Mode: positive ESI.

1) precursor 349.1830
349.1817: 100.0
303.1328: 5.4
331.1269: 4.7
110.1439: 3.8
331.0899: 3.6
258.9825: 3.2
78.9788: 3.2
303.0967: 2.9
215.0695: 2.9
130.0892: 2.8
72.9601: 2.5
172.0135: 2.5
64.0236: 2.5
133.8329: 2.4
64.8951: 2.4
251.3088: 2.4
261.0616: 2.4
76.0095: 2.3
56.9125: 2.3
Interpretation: Composition C14H30NaO8+; not identified further. Another ion of the same compound would help confirm this. RT 1.5 min.

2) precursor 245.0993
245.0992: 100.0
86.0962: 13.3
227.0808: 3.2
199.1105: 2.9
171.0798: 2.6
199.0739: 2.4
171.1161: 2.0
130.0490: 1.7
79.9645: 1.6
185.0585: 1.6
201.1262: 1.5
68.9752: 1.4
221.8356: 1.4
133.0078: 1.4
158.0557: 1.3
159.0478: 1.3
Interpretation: Fragments with one fitting formula: 171.1161 C13H15+, 86.0962 C5H12N+. Often a marker: 86.0962 (leucine or isoleucine immonium); isomers are possible. RT 3.1 min.

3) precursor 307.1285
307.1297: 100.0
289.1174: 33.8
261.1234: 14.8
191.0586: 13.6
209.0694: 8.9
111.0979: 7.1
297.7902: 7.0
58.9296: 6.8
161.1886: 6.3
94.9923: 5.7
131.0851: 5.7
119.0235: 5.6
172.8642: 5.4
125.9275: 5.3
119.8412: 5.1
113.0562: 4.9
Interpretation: Losses from the precursor: H2O to 289.1174, CH2O2 to 261.1234. Fragment formulas: 289.1174 C15H17N2O4+, 261.1234 C14H17N2O3+, 131.0851 C10H11+. Ion C15H19N2O5+, likely [M+H]+ of C15H18N2O5; structure open. RT 2.0 min.

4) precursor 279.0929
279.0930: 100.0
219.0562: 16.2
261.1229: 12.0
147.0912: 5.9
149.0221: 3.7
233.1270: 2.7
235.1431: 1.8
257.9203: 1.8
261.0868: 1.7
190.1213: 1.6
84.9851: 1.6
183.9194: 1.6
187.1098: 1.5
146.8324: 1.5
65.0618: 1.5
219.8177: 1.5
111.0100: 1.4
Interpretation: Best ion formula, uncertain: C18H16OP+. This scan alone may not settle the call. RT 2.7 min.

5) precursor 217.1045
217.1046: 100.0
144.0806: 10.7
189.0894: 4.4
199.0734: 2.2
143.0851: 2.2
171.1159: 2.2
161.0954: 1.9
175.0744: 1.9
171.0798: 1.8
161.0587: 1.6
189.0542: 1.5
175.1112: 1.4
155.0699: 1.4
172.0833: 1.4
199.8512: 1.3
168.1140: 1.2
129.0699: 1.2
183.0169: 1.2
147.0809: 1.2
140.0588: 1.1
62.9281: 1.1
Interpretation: Losses from the precursor: CH3NO to 172.0833. Fragments with one fitting formula: 143.0851 C11H11+, 129.0699 C10H9+. RT 3.4 min.

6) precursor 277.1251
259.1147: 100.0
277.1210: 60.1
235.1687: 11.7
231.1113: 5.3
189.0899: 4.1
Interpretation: Losses from the precursor: H2O to 259.1147. Formula candidates: C16H21O2S+ 0.53. The first would be C16H20O2S as [M+H]+. Assuming C16H21O2S+: peaks explained: 259.1147 C16H19OS+, 189.0899 C12H13O2+. RT 1.9 min.

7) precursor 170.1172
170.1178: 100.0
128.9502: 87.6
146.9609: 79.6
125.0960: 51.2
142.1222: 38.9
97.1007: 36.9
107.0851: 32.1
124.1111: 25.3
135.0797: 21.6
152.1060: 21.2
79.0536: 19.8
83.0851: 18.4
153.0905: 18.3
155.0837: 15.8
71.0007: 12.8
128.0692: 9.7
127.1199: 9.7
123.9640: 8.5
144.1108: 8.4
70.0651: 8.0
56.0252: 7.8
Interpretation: Losses from the precursor: CO to 142.1222, H2O + NH3 to 135.0797, CH3NO to 125.0960, CH2O2 to 124.1111. Composition C9H16NO2+; not identified further. This scan alone may not settle the call. RT 5.4 min.

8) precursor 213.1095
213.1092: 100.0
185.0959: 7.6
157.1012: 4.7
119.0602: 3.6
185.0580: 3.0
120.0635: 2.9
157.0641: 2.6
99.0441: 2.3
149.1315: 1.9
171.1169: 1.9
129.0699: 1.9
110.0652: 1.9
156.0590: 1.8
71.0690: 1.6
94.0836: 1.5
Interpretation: Fragments with one fitting formula: 119.0602 C7H7N2+. RT 4.0 min.

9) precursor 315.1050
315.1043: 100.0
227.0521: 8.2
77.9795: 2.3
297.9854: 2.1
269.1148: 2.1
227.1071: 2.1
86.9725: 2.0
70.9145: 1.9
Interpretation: Best ion formula, uncertain: C12H20NaO8+. RT 3.9 min.

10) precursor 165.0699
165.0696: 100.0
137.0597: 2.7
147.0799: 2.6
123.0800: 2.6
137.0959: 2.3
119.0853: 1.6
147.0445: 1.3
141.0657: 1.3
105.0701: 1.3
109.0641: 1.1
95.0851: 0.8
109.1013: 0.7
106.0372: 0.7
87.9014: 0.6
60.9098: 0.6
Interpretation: No confident match or formula. RT 3.9 min.

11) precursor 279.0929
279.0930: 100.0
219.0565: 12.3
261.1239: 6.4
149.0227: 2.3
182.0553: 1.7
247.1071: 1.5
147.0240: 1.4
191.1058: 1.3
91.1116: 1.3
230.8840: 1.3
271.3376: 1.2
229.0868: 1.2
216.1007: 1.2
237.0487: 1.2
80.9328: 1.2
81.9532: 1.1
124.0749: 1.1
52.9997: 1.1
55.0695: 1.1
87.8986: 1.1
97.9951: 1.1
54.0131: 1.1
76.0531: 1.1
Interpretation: Best ion formula, uncertain: C18H16OP+. This scan alone may not settle the call. RT 2.2 min.

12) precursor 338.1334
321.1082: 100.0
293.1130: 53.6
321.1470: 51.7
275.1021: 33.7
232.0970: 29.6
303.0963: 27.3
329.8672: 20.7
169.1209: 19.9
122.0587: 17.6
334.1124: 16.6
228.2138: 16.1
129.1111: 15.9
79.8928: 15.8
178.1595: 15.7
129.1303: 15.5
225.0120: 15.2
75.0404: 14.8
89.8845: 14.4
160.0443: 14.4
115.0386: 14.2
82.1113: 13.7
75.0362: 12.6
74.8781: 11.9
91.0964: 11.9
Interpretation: Losses from the precursor: H2O + NH3 to 303.0963. Fragments with one fitting formula: 115.0386 C5H7O3+. RT 1.4 min.

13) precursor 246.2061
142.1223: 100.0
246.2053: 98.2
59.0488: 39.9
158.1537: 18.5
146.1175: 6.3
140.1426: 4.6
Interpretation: Fragment formulas: 158.1537 C9H20NO+, 146.1175 C7H16NO2+, 142.1223 C8H16NO+, 59.0488 C3H7O+. Tentatively CC(C)(O)CON1C(C)(C)CC(O)CC1(C)C (C13H27NO3, [M+H]+). RT 4.7 min.
Candidates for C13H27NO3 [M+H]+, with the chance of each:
  CC(C)(O)CON1C(C)(C)CC(O)CC1(C)C: 0.50
  other: 0.50

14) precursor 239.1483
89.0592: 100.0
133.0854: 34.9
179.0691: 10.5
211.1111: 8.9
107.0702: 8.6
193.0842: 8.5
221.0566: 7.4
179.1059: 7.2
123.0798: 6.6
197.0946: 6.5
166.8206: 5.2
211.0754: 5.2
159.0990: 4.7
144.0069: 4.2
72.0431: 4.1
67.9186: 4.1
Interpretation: Main product ions: 133.0854 C6H13O3+, 107.0702 C4H11O3+, 89.0592 C4H9O2+. Tentatively pentaethylene glycol, OCCOCCOCCOCCOCCO (C10H22O6, [M+H]+). RT 4.5 min.
Candidates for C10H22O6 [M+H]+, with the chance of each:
  pentaethylene glycol, OCCOCCOCCOCCOCCO: 0.52
  2-[2-[1-[2-(2-hydroxyethoxy)ethoxy]ethoxy]ethoxy]ethanol, CC(OCCOCCO)OCCOCCO: 0.04
  other: 0.44

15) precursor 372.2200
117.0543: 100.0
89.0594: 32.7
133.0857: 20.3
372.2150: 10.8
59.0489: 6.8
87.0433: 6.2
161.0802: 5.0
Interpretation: Formula candidates: C19H34NO4S+ 0.78. The first would be C19H33NO4S as [M+H]+. Assuming C19H34NO4S+: main product ions: 117.0543 C5H9O3+, 87.0433 C4H7O2+, 59.0489 C3H7O+. RT 5.8 min.

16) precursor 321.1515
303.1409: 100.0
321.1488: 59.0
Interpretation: Losses from the precursor: H2O to 303.1409. Formula candidates: C16H19F2N4O+ 0.72; C18H25O3S+ 0.24. The first would be C16H18F2N4O as [M+H]+. RT 3.0 min.

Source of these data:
Source given for the study: environmental samples
Mass spectrometer: Q Exactive
Study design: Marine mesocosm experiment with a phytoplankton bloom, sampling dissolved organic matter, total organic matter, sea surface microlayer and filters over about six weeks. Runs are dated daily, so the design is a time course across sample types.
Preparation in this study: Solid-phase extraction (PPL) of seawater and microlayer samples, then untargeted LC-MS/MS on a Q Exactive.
Run details: setting: seaspray mesocosm; material: sea surface microlayer; extract: solid-phase extraction (PPL)
Data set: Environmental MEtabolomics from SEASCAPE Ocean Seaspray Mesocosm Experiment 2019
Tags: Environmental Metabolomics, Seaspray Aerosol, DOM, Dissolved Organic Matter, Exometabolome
